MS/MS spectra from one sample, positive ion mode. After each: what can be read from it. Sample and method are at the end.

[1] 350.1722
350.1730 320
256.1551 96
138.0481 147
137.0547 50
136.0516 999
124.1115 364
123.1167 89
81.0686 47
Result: By mass alone: 124.1115 C8H14N+, 123.1167 C9H15+. No confident formula. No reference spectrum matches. RT = 684 s

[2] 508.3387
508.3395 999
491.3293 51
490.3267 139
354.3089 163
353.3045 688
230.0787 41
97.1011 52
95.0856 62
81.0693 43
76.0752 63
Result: Mass differences fit H2O to 490.3267. Fragment formulas: 490.3267 C25H49NO6P+, 353.3045 C22H41O3+. Likely formula C25H50NO7P ([M+H]+, ion C25H51NO7P+). Class: Glycerophospholipids. Estimated probability 0.80. RT = 766 s.
Possible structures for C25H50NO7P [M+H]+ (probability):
  CCCCCCCCCC=CCCCCCCCC(=O)OCC(O)COP(=O)(O)OCCNC (in silico): 15%
  CCCCCCC1CC1CCCCCCCCCC(=O)OCC(O)COP(=O)(O)OCCNC (in silico): 4%
  none of these: 81%

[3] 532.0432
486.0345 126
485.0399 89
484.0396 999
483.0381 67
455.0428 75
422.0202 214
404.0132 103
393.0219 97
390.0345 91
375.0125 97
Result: Mass differences fit CH2O2 to 486.0345, CH4S to 484.0396. No confident formula. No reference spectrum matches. RT = 667 s

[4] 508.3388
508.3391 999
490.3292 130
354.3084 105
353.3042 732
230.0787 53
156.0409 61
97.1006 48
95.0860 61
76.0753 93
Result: Mass differences fit H2O to 490.3292. Peaks explained: 490.3292 C25H49NO6P+, 353.3042 C22H41O3+. Likely formula C25H50NO7P ([M+H]+, ion C25H51NO7P+). Class: Glycerophospholipids. Estimated probability 0.80. RT = 768 s.
Possible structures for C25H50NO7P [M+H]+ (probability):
  CCCCCCCCCC=CCCCCCCCC(=O)OCC(O)COP(=O)(O)OCCNC (in silico): 15%
  CCCCCCC1CC1CCCCCCCCCC(=O)OCC(O)COP(=O)(O)OCCNC (in silico): 4%
  none of these: 81%

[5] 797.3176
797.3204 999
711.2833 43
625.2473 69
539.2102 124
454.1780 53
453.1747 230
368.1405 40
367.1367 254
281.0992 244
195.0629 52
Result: Fragment formulas: 453.1747 C22H29O10+, 195.0629 C8H12NaO4+. Likely formula C36H54O18 ([M+Na]+, ion C36H54NaO18+). Estimated probability 0.90. RT = 744 s.
Possible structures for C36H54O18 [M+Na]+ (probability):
  CC1CC(=O)OC(C)CC(=O)OC(C)CC(=O)OC(C)CC(=O)OC(C)CC(=O)OC(C)CC(=O)OC(C)CC(=O)OC(C)CC(=O)OC(C)CC(=O)O1 (in silico): 18%
  none of these: 82%

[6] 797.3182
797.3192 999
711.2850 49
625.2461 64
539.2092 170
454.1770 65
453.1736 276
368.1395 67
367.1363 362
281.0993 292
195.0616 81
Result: Likely formula C36H54O18 ([M+Na]+, ion C36H54NaO18+). Estimated probability 0.90. RT = 746 s.
Possible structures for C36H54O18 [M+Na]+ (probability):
  CC1CC(=O)OC(C)CC(=O)OC(C)CC(=O)OC(C)CC(=O)OC(C)CC(=O)OC(C)CC(=O)OC(C)CC(=O)OC(C)CC(=O)OC(C)CC(=O)O1 (in silico): 18%
  none of these: 82%

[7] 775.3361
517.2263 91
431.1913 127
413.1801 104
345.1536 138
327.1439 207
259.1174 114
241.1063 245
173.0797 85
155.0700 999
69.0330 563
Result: Likely formula C36H54O18 ([M+H]+, ion C36H55O18+). This ion alone may not settle the call. Estimated probability 0.83. RT = 745 s

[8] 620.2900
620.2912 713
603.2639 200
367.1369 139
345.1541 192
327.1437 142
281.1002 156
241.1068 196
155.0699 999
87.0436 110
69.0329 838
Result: Mass differences fit NH3 to 603.2639. Fragments: 603.2639 C28H43O14+, 241.1068 C12H17O5+, 155.0699 C8H11O3+, 69.0329 C4H5O+. [M+NH4]+ of C28H42O14; best candidate, uncertain: CC1CC(=O)OC(C)CC(=O)OC(C)CC(=O)OC(C)CC(=O)OC(C)CC(=O)OC(C)CC(=O)OC(C)CC(=O)O1. Estimated probability 0.64. RT = 662 s.
Possible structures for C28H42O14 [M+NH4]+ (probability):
  CC1CC(=O)OC(C)CC(=O)OC(C)CC(=O)OC(C)CC(=O)OC(C)CC(=O)OC(C)CC(=O)OC(C)CC(=O)O1: 64%
  none of these: 36%

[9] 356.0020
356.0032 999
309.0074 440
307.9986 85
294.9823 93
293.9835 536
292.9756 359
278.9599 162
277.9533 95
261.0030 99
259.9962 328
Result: Mass differences fit CH4S to 307.9986, C6H6 to 277.9533. No confident formula. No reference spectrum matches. RT = 714 s

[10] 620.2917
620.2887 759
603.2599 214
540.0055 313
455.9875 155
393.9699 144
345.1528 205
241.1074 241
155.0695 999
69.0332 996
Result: Peaks explained: 603.2599 C28H43O14+, 241.1074 C12H17O5+, 155.0695 C8H11O3+, 69.0332 C4H5O+. [M+NH4]+ of C28H42O14; best candidate, uncertain: CC1CC(=O)OC(C)CC(=O)OC(C)CC(=O)OC(C)CC(=O)OC(C)CC(=O)OC(C)CC(=O)OC(C)CC(=O)O1. Estimated probability 0.62. RT = 668 s.
Possible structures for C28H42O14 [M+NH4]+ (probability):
  CC1CC(=O)OC(C)CC(=O)OC(C)CC(=O)OC(C)CC(=O)OC(C)CC(=O)OC(C)CC(=O)OC(C)CC(=O)O1: 62%
  none of these: 38%

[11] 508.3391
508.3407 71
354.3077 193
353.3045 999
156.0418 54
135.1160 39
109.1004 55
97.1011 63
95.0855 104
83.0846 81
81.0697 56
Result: Fragments: 353.3045 C22H41O3+, 95.0855 C7H11+. Best ion formula, uncertain: C25H51NO7P+. Estimated probability 0.80. RT = 753 s

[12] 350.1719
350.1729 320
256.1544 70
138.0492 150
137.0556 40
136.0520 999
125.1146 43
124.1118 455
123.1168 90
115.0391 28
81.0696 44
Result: By mass alone: 124.1118 C8H14N+, 123.1168 C9H15+. No confident formula. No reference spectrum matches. RT = 686 s

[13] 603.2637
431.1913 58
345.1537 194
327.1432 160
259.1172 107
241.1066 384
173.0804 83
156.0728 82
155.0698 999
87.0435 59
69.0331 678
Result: Assigned ions: 155.0698 C8H11O3+, 69.0331 C4H5O+. Likely formula C28H42O14 ([M+H]+, ion C28H43O14+). Estimated probability 0.82. RT = 662 s.
Possible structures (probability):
  CC1CC(=O)OC(C)CC(=O)OC(C)CC(=O)OC(C)CC(=O)OC(C)CC(=O)OC(C)CC(=O)OC(C)CC(=O)O1 as [M+H]+: 49%
  CC(O)CC(=O)OC(C)CC(=O)OC(C)CC(=O)OC(C)CC(=O)OC(C)CC(=O)OC(C)CC(=O)OC(C)CC(=O)O as [M+H-H2O]+: 12%
  none of these: 39%

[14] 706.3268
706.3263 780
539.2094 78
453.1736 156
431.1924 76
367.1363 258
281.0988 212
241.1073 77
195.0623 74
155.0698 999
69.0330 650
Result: Best ion formula, uncertain: C32H52NO16+. This ion alone may not settle the call. Estimated probability 0.80. RT = 713 s

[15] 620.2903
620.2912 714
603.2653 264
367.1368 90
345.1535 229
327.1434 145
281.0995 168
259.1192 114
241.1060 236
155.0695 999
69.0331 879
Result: Mass differences fit NH3 to 603.2653. Main product ions: 603.2653 C28H43O14+, 241.1060 C12H17O5+, 155.0695 C8H11O3+, 69.0331 C4H5O+. [M+NH4]+ of C28H42O14; best candidate, uncertain: CC1CC(=O)OC(C)CC(=O)OC(C)CC(=O)OC(C)CC(=O)OC(C)CC(=O)OC(C)CC(=O)OC(C)CC(=O)O1. Estimated probability 0.64. RT = 664 s.
Possible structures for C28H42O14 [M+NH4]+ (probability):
  CC1CC(=O)OC(C)CC(=O)OC(C)CC(=O)OC(C)CC(=O)OC(C)CC(=O)OC(C)CC(=O)OC(C)CC(=O)O1: 64%
  none of these: 36%

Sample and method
Species: Burkholderia cenocepacia
Acquired on: impact II
Preparation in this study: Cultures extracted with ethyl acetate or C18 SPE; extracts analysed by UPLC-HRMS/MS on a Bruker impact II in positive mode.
Genotype: wild type
Extract: ethyl acetate
Medium: M9 minimal medium
Method: positive mode, impact II
Strain: J2315
Project: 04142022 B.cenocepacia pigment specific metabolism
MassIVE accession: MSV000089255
